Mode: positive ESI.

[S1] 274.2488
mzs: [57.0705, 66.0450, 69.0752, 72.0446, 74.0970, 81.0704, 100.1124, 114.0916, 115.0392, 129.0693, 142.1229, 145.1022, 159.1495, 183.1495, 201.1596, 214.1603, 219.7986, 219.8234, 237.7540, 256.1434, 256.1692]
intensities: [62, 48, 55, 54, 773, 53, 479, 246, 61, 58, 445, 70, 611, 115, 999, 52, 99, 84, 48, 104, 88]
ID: Tentative composition C14H32N3O2+. Estimated probability 0.55. Eluted at 2.4 min.
Peak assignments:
  57.0705: C4H9+
  72.0446: C3H6NO+
  74.0970: C4H12N+
  81.0704: C6H9+ (loss of C8H23N3O2)
  100.1124: C6H14N+ (loss of C8H18N2O2)
  114.0916: C6H12NO+ (loss of C8H20N2O)
  129.0693: C10H9+ (loss of C4H23N3O2)
  142.1229: C8H16NO+ (loss of C6H16N2O)
  145.1022: C11H13+ (loss of C3H19N3O2)
  159.1495: C8H19N2O+ (loss of C6H13NO)
  201.1596: C10H21N2O2+ (loss of C4H11N)

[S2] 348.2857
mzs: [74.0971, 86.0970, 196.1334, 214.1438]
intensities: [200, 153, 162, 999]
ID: Fragments with one fitting formula: 86.0970 C5H12N+, 74.0971 C4H12N+. Formula: undetermined. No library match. Eluted at 2.3 min.

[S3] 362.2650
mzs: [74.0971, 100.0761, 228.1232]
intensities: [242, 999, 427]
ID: Fragments with one fitting formula: 100.0761 C5H10NO+, 74.0971 C4H12N+. Ranked ion formulas (unconfirmed): C17H36N3O5+ (62% of fragment height). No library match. Eluted at 2.3 min.

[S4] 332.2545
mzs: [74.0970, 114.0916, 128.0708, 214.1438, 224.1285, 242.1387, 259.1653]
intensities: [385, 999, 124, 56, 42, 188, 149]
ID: Tentative composition C16H34N3O4+. Estimated probability 0.61. Eluted at 2.3 min.
Peak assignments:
  74.0970: C4H12N+
  114.0916: C6H12NO+
  128.0708: C6H10NO2+
  214.1438: C11H20NO3+ (loss of C5H14N2O)
  259.1653: C12H23N2O4+ (loss of C4H11N)

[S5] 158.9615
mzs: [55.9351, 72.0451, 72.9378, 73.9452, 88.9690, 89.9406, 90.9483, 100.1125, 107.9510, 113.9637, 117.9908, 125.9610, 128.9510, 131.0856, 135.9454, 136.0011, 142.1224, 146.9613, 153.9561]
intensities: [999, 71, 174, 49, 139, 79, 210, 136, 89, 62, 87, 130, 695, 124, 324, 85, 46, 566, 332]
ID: Likely inorganic or metal-containing ion. Estimated probability 0.80. Eluted at 2.2 min.

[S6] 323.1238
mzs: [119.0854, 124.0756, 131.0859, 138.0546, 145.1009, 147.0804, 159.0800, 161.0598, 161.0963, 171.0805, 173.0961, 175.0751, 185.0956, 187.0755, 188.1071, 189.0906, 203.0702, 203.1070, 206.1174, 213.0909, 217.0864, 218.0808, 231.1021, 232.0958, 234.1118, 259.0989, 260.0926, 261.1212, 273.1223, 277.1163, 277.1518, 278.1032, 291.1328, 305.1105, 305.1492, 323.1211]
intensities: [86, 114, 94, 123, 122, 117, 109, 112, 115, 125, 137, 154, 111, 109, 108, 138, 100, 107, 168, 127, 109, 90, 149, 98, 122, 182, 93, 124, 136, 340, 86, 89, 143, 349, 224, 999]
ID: Neutral losses: CH3NO to 278.1032. Fragments with one fitting formula: 161.0963 C11H13O+, 131.0859 C10H11+. Formula: undetermined. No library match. Eluted at 2.3 min.

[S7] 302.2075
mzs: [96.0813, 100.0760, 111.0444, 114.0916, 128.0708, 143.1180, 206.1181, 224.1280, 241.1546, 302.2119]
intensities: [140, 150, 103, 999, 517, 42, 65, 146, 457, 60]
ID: Tentative composition C14H28N3O4+. Estimated probability 0.67. Eluted at 2.1 min.
Peak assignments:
  96.0813: C6H10N+
  100.0760: C5H10NO+
  111.0444: C6H7O2+ (loss of C8H21N3O2)
  114.0916: C6H12NO+ (loss of C8H16N2O3)
  128.0708: C6H10NO2+ (loss of C8H18N2O2)
  143.1180: C7H15N2O+ (loss of C7H13NO3)
  206.1181: C12H16NO2+ (loss of C2H12N2O2)
  224.1280: C12H18NO3+ (loss of C2H10N2O)
  241.1546: C12H21N2O3+ (loss of C2H7NO)
  302.2119: C14H28N3O4+ precursor

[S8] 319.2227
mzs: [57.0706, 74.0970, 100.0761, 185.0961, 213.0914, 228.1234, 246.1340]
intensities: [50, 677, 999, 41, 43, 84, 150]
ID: Likely formula C15H27NO5 ([M+NH4]+, ion C15H31N2O5+). A better scan would help confirm this. Estimated probability 0.74. Eluted at 2.4 min.
Peak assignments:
  57.0706: C4H9+
  74.0970: C4H12N+
  100.0761: C5H10NO+
  246.1340: C11H20NO5+ (loss of C4H11N)

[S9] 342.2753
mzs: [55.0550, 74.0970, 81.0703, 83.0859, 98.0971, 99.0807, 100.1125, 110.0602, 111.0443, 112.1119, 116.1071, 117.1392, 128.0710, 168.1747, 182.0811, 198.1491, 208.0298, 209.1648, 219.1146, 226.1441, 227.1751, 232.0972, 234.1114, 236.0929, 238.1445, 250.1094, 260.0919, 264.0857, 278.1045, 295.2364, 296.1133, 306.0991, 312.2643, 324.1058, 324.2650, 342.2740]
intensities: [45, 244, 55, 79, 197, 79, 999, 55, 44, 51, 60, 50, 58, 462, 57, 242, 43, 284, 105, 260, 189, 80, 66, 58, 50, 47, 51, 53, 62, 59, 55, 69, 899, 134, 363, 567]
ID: Neutral losses: H2O to 324.2650. Fragments with one fitting formula: 128.0710 C6H10NO2+, 116.1071 C6H14NO+, 110.0602 C6H8NO+, 100.1125 C6H14N+, 99.0807 C6H11O+, 98.0971 C6H12N+, 83.0859 C6H11+, 81.0703 C6H9+, 74.0970 C4H12N+. Formula: undetermined. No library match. Eluted at 2.1 min.

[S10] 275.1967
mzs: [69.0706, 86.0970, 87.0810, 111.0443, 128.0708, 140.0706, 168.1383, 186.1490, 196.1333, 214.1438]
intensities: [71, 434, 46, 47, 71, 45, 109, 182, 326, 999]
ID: Likely formula C13H26N2O4 ([M+H]+, ion C13H27N2O4+). Estimated probability 0.77. Eluted at 2.3 min.
Peak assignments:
  69.0706: C5H9+
  86.0970: C5H12N+ (loss of C8H15NO4)
  87.0810: C5H11O+ (loss of C8H16N2O3)
  111.0443: C6H7O2+ (loss of C7H20N2O2)
  128.0708: C6H10NO2+ (loss of C7H17NO2)
  140.0706: C7H10NO2+ (loss of C6H17NO2)
  168.1383: C10H18NO+ (loss of C3H9NO3)
  186.1490: C10H20NO2+ (loss of C3H7NO2)
  196.1333: C11H18NO2+ (loss of C2H9NO2)
  214.1438: C11H20NO3+ (loss of C2H7NO)

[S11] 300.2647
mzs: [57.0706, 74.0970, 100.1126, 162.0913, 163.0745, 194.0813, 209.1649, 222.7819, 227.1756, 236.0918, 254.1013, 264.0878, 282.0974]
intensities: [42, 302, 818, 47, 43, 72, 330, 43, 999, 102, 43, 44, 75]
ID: Likely formula C16H33N3O2 ([M+H]+, ion C16H34N3O2+). A better scan would help confirm this. Estimated probability 0.91. Eluted at 2.4 min.
Ranked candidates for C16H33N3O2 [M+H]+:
  CCCCNC(=O)CCCCC(=O)NCCCCCCN (in silico) 16%
  something else 84%
Peak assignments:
  57.0706: C4H9+
  74.0970: C4H12N+
  100.1126: C6H14N+
  162.0913: C10H12NO+ (loss of C6H22N2O)
  227.1756: C12H23N2O2+ (loss of C4H11N)

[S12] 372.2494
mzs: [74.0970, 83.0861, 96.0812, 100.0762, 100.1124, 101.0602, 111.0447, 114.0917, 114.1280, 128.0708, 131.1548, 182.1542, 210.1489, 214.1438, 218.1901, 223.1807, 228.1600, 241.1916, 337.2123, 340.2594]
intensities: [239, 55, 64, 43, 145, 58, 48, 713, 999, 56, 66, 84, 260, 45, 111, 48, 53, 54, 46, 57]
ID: Likely formula C18H33N3O5 ([M+H]+, ion C18H34N3O5+). Estimated probability 0.72. Eluted at 2.3 min.
Peak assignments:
  74.0970: C4H12N+
  83.0861: C6H11+
  96.0812: C6H10N+
  100.0762: C5H10NO+
  100.1124: C6H14N+
  101.0602: C5H9O2+
  111.0447: C6H7O2+
  114.0917: C6H12NO+
  114.1280: C7H16N+
  128.0708: C6H10NO2+
  131.1548: C7H19N2+
  182.1542: C11H20NO+ (loss of C7H14N2O4)
  210.1489: C12H20NO2+ (loss of C6H14N2O3)
  214.1438: C11H20NO3+ (loss of C7H14N2O2)
  223.1807: C13H23N2O+ (loss of C5H11NO4)
  228.1600: C12H22NO3+ (loss of C6H12N2O2)
  241.1916: C13H25N2O2+ (loss of C5H9NO3)

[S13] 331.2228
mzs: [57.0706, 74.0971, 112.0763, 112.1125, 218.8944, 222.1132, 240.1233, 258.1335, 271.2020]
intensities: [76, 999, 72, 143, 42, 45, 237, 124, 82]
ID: Fragments with one fitting formula: 112.1125 C7H14N+, 112.0763 C6H10NO+, 74.0971 C4H12N+. Ranked ion formulas (unconfirmed): C16H31N2O5+ (52% of fragment height). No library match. Eluted at 2.3 min.

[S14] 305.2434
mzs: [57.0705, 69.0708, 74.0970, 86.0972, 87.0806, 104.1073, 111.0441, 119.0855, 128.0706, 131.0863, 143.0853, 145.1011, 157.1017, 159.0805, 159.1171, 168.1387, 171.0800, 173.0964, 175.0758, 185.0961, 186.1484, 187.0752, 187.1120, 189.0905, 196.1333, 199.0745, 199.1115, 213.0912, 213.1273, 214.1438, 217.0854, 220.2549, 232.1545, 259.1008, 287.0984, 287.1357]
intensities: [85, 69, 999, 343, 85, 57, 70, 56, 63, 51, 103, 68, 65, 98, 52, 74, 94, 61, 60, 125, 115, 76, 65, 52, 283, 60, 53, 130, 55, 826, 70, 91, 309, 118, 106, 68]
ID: Likely formula C15H29NO4 ([M+NH4]+, ion C15H33N2O4+). Estimated probability 0.80. Eluted at 2.4 min.
Peak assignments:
  57.0705: C4H9+
  69.0708: C5H9+
  74.0970: C4H12N+
  86.0972: C5H12N+
  87.0806: C5H11O+
  104.1073: C5H14NO+
  111.0441: C6H7O2+ (loss of C9H26N2O2)
  119.0855: C9H11+ (loss of C6H22N2O4)
  128.0706: C6H10NO2+ (loss of C9H23NO2)
  131.0863: C10H11+ (loss of C5H22N2O4)
  143.0853: C11H11+ (loss of C4H22N2O4)
  145.1011: C11H13+ (loss of C4H20N2O4)
  157.1017: C12H13+ (loss of C3H20N2O4)
  159.0805: C11H11O+ (loss of C4H22N2O3)
  159.1171: C12H15+ (loss of C3H18N2O4)
  232.1545: C11H22NO4+ (loss of C4H11N)

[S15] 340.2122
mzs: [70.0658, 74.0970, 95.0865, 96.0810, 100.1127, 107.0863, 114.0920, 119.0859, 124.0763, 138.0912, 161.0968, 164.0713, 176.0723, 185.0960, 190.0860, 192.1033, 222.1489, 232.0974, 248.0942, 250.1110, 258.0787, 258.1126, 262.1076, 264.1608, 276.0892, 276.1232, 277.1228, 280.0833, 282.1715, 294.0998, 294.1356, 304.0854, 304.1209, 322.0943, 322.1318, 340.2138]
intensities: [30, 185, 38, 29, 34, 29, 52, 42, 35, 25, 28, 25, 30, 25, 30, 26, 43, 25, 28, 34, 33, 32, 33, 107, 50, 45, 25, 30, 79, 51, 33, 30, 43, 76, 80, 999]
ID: Tentative composition C18H30NO5+. Eluted at 2.4 min.

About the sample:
Source given for the study: environmental samples
Acquired on: Q Exactive HF
Preparation in this study: Seawater DOM solid-phase extracted on PPL cartridges; LC-MS/MS in positive mode on a Q Exactive HF.
Material: seawater dissolved organic matter
Extract: PPL solid-phase extraction
Setting: incubation experiment E2
Method: LC-MS/MS positive mode, Q Exactive HF
Study: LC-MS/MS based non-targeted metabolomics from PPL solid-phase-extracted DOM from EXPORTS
